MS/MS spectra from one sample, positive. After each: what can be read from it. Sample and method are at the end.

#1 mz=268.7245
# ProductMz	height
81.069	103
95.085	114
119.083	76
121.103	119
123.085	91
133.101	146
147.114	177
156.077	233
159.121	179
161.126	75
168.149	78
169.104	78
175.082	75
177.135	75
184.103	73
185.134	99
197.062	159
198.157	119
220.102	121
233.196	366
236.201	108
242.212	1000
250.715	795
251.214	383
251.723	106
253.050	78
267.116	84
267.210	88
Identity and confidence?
Neutral losses: H2O to 250.715. tR 176 s.

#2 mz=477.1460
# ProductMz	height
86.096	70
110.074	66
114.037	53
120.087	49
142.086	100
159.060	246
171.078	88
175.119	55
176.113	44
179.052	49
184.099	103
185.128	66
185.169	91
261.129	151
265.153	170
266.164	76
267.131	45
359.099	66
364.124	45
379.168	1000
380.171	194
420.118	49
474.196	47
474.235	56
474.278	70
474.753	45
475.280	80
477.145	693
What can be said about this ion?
Neutral losses: H3PO4 to 379.168. Low-mass fragments fit 86.096 C5H12N+. tR 179 s.

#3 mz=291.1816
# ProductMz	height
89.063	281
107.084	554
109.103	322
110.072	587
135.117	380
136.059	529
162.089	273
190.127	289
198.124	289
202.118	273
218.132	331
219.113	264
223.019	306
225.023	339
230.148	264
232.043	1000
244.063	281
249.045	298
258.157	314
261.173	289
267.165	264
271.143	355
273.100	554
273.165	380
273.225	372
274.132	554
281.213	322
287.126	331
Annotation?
Low-mass fragments fit 135.117 C10H15+. tR 172 s.

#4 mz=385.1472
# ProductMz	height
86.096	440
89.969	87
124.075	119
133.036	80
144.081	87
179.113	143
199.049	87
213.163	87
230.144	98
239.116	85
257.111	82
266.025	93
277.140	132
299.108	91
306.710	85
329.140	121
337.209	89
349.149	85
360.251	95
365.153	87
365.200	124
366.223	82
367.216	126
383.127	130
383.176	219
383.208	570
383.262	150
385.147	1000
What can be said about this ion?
Low-mass fragments fit 144.081 C10H10N+, 86.096 C5H12N+. Possible markers: 86.096 (leucine or isoleucine immonium). tR 184 s.

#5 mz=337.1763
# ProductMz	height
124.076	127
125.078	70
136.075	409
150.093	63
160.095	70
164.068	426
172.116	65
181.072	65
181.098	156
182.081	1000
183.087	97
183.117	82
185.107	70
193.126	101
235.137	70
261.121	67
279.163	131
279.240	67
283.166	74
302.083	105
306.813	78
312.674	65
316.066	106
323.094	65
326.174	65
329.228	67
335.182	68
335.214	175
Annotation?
No confident match or formula. tR 176 s.

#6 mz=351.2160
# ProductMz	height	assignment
147.119	93
157.099	72
165.056	62	C9H9O3+
170.123	62
178.159	56
187.114	75
197.106	59
202.187	56
210.136	54
215.176	68
219.114	142
229.124	93
233.121	62
251.180	121	C19H23+
261.126	85
269.191	63	C19H25O+ loss of CH6O4
286.182	99
295.160	70
296.102	87
297.185	196	C20H25O2+ loss of 3 H2O
300.152	63
315.196	1000	C20H27O3+ loss of 2 H2O
316.197	157
331.167	192
332.180	89
333.211	75
349.210	123
349.243	107
Identity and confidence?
Likely formula C20H30O5 ([M+H]+, ion C20H31O5+). tR 177 s.

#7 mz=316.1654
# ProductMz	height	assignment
84.082	217	C5H10N+
120.084	212
126.088	261
127.041	227
130.065	276	C9H8N+
131.085	236	C10H11+
133.065	601	C9H9O+
133.100	246	C10H13+
149.062	384
152.081	305	C7H10N3O+
158.059	276	C10H8NO+
159.093	222	C10H11N2+
169.075	246	C11H9N2+
171.117	236	C13H15+
175.082	271
175.115	207
179.066	414
251.127	251
253.214	222
269.195	207
271.167	325
272.102	202	C14H14N3O3+ loss of C3H8
279.078	246
288.183	251
296.133	222
297.196	266
298.154	1000	C17H20N3O2+ loss of H2O
316.167	783	C17H22N3O3+ precursor
What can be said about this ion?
Best ion formula, uncertain: C17H22N3O3+. tR 175 s.

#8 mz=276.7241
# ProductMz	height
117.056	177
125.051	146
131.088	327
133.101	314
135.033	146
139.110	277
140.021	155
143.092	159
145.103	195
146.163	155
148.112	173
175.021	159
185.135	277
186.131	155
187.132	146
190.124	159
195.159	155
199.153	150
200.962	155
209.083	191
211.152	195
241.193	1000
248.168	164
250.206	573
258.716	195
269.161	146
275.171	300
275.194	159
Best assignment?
Not annotated. tR 187 s.

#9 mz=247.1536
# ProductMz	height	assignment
83.094	34
95.085	29
113.061	39
119.087	59
120.087	39
121.100	49	C9H13+
123.118	57	C9H15+
137.131	46
147.116	139	C11H15+
148.097	27
157.100	24
162.102	40
165.126	86	C11H17O+ loss of CH6O4
168.082	29
175.111	29
180.072	40
193.121	90	C12H17O2+ loss of 3 H2O
201.131	26
202.087	24
207.919	25
211.136	185
212.132	42
222.095	25
225.164	39
229.109	75
229.144	1000	C12H21O4+ loss of H2O
230.114	26
230.145	156
Which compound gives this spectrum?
Best ion formula, uncertain: C12H23O5+. Another ion of the same compound would help confirm this. tR 178 s.

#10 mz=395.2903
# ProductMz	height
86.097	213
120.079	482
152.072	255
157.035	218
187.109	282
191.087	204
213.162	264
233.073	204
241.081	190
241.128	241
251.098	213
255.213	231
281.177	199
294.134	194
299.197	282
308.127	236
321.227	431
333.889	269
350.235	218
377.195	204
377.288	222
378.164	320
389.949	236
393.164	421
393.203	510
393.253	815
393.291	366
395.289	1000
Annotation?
Neutral losses: C2H7N to 350.235. Low-mass fragments fit 152.072 C8H10NO2+, 86.097 C5H12N+. Possible markers: 86.097 (leucine or isoleucine immonium). tR 186 s.

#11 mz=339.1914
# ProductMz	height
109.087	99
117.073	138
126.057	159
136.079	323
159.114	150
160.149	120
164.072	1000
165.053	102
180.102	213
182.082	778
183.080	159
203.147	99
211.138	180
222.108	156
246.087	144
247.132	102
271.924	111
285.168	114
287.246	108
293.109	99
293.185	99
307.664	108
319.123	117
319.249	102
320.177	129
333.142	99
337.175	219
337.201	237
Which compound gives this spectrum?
Best ion formula, uncertain: C20H28NaO3+. Another ion of the same compound would help confirm this. Some main peaks are unassigned, so the spectrum may be mixed. tR 183 s.

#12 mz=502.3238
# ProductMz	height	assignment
84.081	64	C5H10N+
86.097	412	C5H12N+
116.072	88
120.081	91	C8H10N+
136.073	49
173.128	84	C8H17N2O2+
183.113	55	C9H15N2O2+
189.122	156	C8H17N2O3+
199.181	75	C11H23N2O+
201.124	267	C9H17N2O3+
227.169	55
270.189	59
296.197	316	C15H26N3O3+
302.208	152	C14H28N3O4+
312.192	58	C15H26N3O4+
314.209	97
399.298	69	C20H39N4O4+
411.227	57
427.293	369	C21H39N4O5+ loss of C2H5NO2
428.299	144
465.268	51
499.118	53
499.232	83
499.287	84
500.189	59
500.230	123
500.290	120
502.321	1000	C23H44N5O7+ precursor
Best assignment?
Best ion formula, uncertain: C23H44N5O7+. tR 171 s.
Candidates for C23H43N5O7 [M+H]+, with the chance of each: CCC(C)C(NC(=O)C(CC(C)C)NC(=O)C(N)CO)C(=O)NCC(=O)NC(CC(C)C)C(=O)O: 0.09 | CC(C)CC(NC(=O)C(CC(C)C)NC(=O)C(NC(=O)C(N)C(C)O)C(C)C)C(=O)NCC(=O)O (in silico): 0.05 | CCC(C)C(N)C(=O)NCC(=O)NC(CO)C(=O)NC(C(=O)NC(C(=O)O)C(C)CC)C(C)CC: 0.03 | other: 0.83

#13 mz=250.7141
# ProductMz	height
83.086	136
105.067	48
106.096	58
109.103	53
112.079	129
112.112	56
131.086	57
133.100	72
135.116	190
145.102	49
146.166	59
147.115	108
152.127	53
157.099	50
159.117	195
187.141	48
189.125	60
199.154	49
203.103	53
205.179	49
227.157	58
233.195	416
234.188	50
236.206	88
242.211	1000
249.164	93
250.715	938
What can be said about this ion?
No confident match or formula. tR 180 s.

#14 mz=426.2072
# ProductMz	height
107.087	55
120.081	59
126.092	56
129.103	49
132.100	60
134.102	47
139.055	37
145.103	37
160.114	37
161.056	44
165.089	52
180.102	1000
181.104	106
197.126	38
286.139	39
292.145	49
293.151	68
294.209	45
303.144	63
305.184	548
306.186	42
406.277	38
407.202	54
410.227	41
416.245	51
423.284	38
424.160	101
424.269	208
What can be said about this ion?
Low-mass fragments fit 126.092 C7H12NO+, 120.081 C8H10N+, 107.087 C8H11+. tR 180 s.

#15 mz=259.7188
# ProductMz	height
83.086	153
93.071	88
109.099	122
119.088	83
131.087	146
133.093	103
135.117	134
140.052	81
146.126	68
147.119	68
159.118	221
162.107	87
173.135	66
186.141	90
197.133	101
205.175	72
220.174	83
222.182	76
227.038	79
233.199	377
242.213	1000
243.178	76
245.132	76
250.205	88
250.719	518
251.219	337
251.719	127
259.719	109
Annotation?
Unknown. tR 179 s.

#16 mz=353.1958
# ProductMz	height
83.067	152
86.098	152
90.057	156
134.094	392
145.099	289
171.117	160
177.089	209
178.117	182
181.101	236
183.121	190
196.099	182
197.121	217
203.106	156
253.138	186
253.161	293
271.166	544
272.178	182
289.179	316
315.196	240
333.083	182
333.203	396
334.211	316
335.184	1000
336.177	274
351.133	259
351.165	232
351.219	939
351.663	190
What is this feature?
Neutral losses: H2O to 335.184, CH2O2 + H2O to 289.179. Low-mass fragments fit 171.117 C13H15+, 86.098 C5H12N+. Possible markers: 86.098 (leucine or isoleucine immonium). tR 171 s.

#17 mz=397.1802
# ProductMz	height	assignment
107.088	63
119.085	59	C9H11+
121.063	50
126.020	64	C5H4NO3+
161.051	51
167.083	76	C8H11N2O2+
172.055	56
176.105	117
178.081	50
180.104	50	C7H18NO2S+
216.137	148	C14H18NO+
234.105	70
234.149	1000	C14H20NO2+
235.151	101
241.155	62	C12H21N2O3+
273.122	74	C15H17N2O3+
283.062	159	C13H15O5S+
291.171	56	C16H23N2O3+
336.073	58
357.161	54
377.193	64
377.290	52
378.679	58
379.171	50	C19H27N2O4S+ loss of H2O
382.218	66
395.156	82
395.273	85
397.179	60	C19H29N2O5S+ precursor
Which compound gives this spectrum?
Best ion formula, uncertain: C19H29N2O5S+. This scan alone may not settle the call. tR 175 s.

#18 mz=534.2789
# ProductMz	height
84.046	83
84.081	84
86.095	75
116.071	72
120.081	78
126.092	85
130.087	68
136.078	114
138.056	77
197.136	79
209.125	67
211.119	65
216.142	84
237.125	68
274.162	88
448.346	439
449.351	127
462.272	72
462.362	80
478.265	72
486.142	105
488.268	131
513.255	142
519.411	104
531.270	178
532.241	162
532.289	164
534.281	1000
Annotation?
Low-mass fragments fit 126.092 C7H12NO+, 120.081 C8H10N+, 116.071 C5H10NO2+, 86.095 C5H12N+, 84.081 C5H10N+. Possible markers: 120.081 (phenylalanine immonium), 86.095 (leucine or isoleucine immonium), 84.081 (lysine or pipecolate immonium). tR 174 s.

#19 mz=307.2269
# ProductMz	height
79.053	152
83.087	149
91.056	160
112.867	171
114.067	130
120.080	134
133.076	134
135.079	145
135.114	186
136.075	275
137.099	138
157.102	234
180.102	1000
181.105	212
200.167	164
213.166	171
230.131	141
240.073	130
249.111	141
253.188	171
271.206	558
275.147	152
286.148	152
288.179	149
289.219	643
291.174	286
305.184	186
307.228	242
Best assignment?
Neutral losses: 2 H2O to 271.206. Low-mass fragments fit 83.087 C6H11+. tR 173 s.

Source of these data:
Source: Mus musculus
Instrument: maXis
This injection: material: cecum; treatment: control with PIC
Dataset: CalTech murine model autism study
Keywords: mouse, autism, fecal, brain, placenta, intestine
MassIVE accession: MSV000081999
